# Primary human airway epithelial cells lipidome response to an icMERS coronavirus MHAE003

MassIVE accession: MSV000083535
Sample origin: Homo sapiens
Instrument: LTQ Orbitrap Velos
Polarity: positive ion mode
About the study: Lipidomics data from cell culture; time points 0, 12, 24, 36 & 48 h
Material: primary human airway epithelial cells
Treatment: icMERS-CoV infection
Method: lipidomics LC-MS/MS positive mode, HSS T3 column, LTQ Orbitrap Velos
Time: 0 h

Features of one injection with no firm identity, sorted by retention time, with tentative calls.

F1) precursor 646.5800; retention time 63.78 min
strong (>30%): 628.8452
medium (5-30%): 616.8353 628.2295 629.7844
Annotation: Likely inorganic or metal-containing ion.

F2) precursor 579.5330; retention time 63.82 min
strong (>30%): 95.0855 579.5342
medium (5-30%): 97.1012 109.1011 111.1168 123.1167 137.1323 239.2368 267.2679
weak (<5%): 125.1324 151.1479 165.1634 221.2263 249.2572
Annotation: Assigned ions: 109.1011 C8H13+, 95.0855 C7H11+. Ion formula probably C37H71O4+.

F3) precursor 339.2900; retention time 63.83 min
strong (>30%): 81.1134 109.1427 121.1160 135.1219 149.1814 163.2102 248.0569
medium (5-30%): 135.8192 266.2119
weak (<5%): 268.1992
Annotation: Ion formula C21H39O3+; adduct and structure open. A better scan would help confirm this. Much of the strong signal is not assigned to this ion.

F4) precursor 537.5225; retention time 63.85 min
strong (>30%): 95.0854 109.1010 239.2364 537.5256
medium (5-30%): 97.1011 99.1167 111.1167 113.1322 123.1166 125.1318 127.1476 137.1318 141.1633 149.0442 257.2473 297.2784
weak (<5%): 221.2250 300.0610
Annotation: Formula candidates: C35H69O3+ 0.79. If right, neutral C35H68O3, [M+H]+. Under C35H69O3+: fragment formulas: 297.2784 C19H37O2+, 239.2364 C16H31O+, 123.1166 C9H15+, 109.1010 C8H13+, 97.1011 C7H13+, 95.0854 C7H11+.

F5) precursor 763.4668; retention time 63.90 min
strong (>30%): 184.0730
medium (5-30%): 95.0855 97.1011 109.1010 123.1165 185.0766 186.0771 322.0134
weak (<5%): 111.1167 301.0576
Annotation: Low-mass fragments fit 123.1165 C9H15+, 109.1010 C8H13+, 97.1011 C7H13+, 95.0855 C7H11+.

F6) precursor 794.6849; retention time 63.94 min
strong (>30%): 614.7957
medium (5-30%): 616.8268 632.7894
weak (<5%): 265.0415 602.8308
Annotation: Ion formula C48H92NO7+; adduct and structure open. A better scan would help confirm this. Much of the strong signal is not assigned to this ion.

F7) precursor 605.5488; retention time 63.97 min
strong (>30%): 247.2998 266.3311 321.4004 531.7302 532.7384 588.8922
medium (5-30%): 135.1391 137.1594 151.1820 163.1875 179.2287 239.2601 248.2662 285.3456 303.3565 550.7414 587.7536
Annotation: Ion formula C39H73O4+; adduct and structure open. A better scan would help confirm this.

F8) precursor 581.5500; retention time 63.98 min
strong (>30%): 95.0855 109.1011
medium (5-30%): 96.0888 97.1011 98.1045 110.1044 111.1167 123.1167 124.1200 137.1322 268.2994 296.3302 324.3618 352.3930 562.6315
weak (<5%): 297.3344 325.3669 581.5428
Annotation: Ion formula probably C37H73O4+. A better scan would help confirm this.

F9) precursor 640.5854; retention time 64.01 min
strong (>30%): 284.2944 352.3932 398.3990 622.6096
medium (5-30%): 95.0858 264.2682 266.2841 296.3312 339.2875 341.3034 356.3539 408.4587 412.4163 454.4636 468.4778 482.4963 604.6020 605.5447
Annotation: Ion formula C39H78NO5+; adduct and structure open. Likely class: Glycerolipids.

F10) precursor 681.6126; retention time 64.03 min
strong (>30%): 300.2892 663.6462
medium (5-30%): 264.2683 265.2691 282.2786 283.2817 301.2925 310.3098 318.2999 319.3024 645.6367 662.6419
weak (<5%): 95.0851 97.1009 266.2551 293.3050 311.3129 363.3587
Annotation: Ion formula C41H81N2O5+; adduct and structure open. Another ion of the same compound would help confirm this. Much of the strong signal is not assigned to this ion.

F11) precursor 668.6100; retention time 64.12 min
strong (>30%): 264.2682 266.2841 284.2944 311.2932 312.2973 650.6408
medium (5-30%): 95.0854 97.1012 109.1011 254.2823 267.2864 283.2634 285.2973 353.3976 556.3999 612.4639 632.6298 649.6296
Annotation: Low-mass fragments fit 109.1011 C8H13+, 97.1012 C7H13+, 95.0854 C7H11+.

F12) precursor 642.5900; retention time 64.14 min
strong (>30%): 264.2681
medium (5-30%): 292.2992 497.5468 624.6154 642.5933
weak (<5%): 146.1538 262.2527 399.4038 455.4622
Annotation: Formula candidates: C41H76N3O2+ 0.13.

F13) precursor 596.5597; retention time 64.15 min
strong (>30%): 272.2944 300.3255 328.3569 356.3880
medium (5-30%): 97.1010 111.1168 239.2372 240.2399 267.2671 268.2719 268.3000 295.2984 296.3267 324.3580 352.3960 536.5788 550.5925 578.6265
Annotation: Peaks explained: 356.3880 C23H50NO+, 328.3569 C21H46NO+, 300.3255 C19H42NO+. Ion formula probably C37H74NO4+.

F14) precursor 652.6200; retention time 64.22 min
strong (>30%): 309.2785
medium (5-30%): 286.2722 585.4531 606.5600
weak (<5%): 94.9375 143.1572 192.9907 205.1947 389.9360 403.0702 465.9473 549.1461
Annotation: Formula candidates: C41H82NO4+ 0.41.

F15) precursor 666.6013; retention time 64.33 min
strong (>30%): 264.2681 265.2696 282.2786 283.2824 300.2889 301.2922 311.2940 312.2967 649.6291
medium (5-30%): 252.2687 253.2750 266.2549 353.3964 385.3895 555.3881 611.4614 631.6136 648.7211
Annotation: Fragment formulas: 300.2889 C18H38NO2+, 282.2786 C18H36NO+, 264.2681 C18H34N+. Ion formula C41H80NO5+; adduct and structure open.

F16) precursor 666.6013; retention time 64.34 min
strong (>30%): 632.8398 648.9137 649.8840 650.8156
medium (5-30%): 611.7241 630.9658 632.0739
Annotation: Ion formula C41H80NO5+; adduct and structure open. A better scan would help confirm this. Much of the strong signal is not assigned to this ion.

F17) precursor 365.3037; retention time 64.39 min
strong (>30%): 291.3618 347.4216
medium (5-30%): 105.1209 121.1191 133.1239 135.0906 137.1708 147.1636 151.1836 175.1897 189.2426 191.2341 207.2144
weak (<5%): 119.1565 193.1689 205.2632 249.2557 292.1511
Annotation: Ion formula C23H41O3+; adduct and structure open. A better scan would help confirm this. Much of the strong signal is not assigned to this ion.

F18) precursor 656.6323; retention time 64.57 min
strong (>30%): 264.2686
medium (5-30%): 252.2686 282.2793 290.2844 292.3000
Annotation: Fragment formulas: 292.3000 C20H38N+, 290.2844 C20H36N+, 282.2793 C18H36NO+, 264.2686 C18H34N+, 252.2686 C17H34N+. Ion formula probably C44H82NO2+.

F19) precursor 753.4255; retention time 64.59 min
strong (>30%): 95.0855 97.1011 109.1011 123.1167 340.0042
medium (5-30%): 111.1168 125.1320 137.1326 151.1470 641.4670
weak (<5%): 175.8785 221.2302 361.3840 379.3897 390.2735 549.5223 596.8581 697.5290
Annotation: Low-mass fragments fit 123.1167 C9H15+, 111.1168 C8H15+, 109.1011 C8H13+, 97.1011 C7H13+, 95.0855 C7H11+.

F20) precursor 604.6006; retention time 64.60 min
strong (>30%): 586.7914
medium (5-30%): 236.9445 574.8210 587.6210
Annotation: Likely inorganic or metal-containing ion.

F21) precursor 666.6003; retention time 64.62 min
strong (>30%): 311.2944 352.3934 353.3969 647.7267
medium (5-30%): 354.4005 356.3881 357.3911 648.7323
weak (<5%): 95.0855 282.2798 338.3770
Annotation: Assigned ions: 356.3881 C23H50NO+, 352.3934 C24H50N+, 311.2944 C20H39O2+. Ion formula probably C41H80NO5+.

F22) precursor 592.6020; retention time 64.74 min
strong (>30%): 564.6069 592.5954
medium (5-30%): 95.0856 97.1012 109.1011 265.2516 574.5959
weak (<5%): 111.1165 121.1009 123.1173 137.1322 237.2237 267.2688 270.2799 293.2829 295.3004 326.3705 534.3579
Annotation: Neutral losses: CO to 564.6069. Formula candidates: C39H78NO2+ 0.72. Under C39H78NO2+: fragments: 564.6069 C38H78NO+, 265.2516 C18H33O+, 109.1011 C8H13+.

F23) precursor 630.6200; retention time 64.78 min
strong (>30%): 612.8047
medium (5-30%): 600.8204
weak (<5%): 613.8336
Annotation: Ion formula C42H80NO2+; adduct and structure open. A better scan would help confirm this. Much of the strong signal is not assigned to this ion.

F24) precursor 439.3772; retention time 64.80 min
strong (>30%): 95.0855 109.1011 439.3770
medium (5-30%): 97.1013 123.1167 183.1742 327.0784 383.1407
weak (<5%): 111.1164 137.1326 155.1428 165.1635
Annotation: Main product ions: 183.1742 C12H23O+, 123.1167 C9H15+, 109.1011 C8H13+, 95.0855 C7H11+. Ion formula probably C27H51O4+. Likely class: Glycerolipids.

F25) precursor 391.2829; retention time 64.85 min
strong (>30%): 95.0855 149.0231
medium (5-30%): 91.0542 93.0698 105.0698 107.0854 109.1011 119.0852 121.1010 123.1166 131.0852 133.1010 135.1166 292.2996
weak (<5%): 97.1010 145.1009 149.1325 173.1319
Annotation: Peaks explained: 149.0231 C8H5O3+, 95.0855 C7H11+. Ion formula probably C24H39O4+.
